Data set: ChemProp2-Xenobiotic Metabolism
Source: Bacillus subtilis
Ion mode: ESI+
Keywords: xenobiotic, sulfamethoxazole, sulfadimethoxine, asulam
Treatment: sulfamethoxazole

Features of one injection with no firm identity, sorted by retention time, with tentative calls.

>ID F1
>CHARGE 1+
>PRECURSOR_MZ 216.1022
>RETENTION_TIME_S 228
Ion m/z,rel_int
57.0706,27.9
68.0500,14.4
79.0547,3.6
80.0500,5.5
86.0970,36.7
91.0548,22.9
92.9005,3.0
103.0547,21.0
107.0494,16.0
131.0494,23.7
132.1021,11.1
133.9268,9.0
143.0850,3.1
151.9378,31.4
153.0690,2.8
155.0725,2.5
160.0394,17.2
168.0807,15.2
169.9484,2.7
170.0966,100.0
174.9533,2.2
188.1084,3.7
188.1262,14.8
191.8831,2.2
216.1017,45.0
Tentatively 3-phenyl-2-pyrrolylpropanoic acid, O=C(O)C(Cc1ccccc1)n1cccc1 (C13H13NO2, [M+H]+).
Assigned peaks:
- 216.1017: C13H14NO2+ precursor
- 170.0966: C12H12N+ (CH2O2 lost)
- 168.0807: C12H10N+ (CH4O2 lost)
- 160.0394: C9H6NO2+ (C4H8 lost)
- 131.0494: C9H7O+ (C4H7NO lost)
- 107.0494: C7H7O+ (C6H7NO lost)
- 103.0547: C8H7+ (C5H7NO2 lost)
- 91.0548: C7H7+ (C6H7NO2 lost)
- 80.0500: C5H6N+ (C8H8O2 lost)
- 68.0500: C4H6N+ (C9H8O2 lost)
- 57.0706: C4H9+ (C9H5NO2 lost)
Possible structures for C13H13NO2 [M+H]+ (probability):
- 3-phenyl-2-pyrrolylpropanoic acid, O=C(O)C(Cc1ccccc1)n1cccc1, p=0.66
- [2-phenyl-2-(1H-pyrrol-3-yl)ethyl] formate, O=COCC(c1ccccc1)c1cc[nH]c1, p=0.03
- something else, p=0.31

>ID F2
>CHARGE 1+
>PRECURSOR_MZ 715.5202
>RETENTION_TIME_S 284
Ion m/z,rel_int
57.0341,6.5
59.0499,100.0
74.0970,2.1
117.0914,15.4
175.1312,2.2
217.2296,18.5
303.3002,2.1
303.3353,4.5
[M+H]+ of C36H74O13, probably PPG (12), CC(O)COC(C)COC(C)COC(C)COC(C)COC(C)COC(C)COC(C)COC(C)COC(C)COC(C)COC(C)CO. Class: Organooxygen compounds.
Assigned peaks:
- 117.0914: C6H13O2+
- 59.0499: C3H7O+
- 57.0341: C3H5O+
Possible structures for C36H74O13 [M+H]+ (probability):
- PPG (12), CC(O)COC(C)COC(C)COC(C)COC(C)COC(C)COC(C)COC(C)COC(C)COC(C)COC(C)COC(C)CO, p=0.86
- something else, p=0.14

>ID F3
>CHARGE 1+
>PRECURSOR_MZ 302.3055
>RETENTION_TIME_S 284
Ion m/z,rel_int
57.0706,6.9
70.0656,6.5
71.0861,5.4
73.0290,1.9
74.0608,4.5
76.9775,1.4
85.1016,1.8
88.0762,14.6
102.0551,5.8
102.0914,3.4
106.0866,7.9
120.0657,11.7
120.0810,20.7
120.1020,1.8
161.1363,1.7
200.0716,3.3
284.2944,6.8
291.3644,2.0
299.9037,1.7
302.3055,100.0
The ion is C18H40NO2+.
Assigned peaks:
- 302.3055: C18H40NO2+ precursor
- 284.2944: C18H38NO+ (H2O lost)
- 85.1016: C6H13+
- 73.0290: C3H5O2+
- 71.0861: C5H11+
- 57.0706: C4H9+

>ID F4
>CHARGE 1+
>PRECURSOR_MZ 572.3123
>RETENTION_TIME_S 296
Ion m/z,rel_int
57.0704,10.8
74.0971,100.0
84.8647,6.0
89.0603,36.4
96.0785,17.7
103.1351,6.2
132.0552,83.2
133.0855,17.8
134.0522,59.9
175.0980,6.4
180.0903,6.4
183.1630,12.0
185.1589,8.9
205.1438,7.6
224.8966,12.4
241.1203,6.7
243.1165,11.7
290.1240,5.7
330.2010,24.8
By mass alone: 89.0603 C4H9O2+, 57.0704 C4H9+. No confident formula. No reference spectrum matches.

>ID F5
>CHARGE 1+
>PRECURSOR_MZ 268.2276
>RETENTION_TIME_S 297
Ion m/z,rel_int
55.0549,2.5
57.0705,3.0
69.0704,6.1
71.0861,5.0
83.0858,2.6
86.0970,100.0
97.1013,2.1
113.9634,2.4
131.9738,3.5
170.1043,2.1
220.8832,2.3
Best ion formula, uncertain: C16H30NO2+.
Assigned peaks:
- 86.0970: C5H12N+ (C11H18O2 lost)
- 71.0861: C5H11+ (C11H19NO2 lost)
- 69.0704: C5H9+ (C11H21NO2 lost)

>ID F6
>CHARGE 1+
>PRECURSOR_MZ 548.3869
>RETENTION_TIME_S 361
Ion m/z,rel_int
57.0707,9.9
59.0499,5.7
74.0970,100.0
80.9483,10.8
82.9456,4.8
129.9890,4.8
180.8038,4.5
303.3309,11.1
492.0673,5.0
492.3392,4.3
By mass alone: 74.0970 C4H12N+. Formula candidates: C32H55NO4P+ 0.10. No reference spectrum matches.

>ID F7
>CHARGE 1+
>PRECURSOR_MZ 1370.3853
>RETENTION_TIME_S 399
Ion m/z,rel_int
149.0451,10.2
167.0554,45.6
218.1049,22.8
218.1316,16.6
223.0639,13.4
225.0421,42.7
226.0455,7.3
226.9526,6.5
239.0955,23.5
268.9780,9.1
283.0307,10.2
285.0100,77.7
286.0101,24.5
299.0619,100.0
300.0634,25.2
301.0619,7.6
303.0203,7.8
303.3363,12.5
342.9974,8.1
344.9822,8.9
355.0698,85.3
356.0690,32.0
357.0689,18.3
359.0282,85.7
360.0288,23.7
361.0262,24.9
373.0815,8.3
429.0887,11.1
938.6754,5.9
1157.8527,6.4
Likely siloxane background ion.

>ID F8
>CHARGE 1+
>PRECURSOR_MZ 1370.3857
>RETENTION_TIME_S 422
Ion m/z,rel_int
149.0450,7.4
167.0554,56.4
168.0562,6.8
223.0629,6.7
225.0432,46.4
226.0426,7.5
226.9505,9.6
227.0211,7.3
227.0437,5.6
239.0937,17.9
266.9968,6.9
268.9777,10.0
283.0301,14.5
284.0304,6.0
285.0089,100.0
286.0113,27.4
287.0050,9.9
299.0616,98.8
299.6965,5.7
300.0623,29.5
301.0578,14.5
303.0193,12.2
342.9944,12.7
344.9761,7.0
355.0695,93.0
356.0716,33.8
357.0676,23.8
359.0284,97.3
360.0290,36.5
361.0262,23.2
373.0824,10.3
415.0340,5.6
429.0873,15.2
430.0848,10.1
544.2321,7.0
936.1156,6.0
Likely siloxane background ion.

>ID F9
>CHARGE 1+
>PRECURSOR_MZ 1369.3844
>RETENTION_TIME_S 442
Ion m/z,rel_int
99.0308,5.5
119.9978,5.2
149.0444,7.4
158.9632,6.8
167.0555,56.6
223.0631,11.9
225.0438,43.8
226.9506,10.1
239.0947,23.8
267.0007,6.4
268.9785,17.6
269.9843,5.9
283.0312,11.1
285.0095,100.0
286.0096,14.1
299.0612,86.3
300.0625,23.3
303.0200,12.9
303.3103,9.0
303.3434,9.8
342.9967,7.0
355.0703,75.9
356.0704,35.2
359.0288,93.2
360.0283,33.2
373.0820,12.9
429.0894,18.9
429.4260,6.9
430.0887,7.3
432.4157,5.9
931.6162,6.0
Likely siloxane background ion.

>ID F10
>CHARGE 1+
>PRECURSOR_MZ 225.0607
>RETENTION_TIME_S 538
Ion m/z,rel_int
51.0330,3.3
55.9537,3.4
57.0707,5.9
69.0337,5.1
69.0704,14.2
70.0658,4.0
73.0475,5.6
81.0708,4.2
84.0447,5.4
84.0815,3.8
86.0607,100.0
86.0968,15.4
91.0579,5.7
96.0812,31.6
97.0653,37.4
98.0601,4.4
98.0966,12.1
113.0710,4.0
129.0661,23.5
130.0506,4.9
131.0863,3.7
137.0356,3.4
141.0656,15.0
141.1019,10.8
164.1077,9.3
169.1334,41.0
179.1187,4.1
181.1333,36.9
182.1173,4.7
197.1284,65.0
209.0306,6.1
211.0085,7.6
By mass alone: 129.0661 C5H9N2O2+, 86.0607 C4H8NO+, 84.0447 C4H6NO+. No confident formula. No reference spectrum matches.
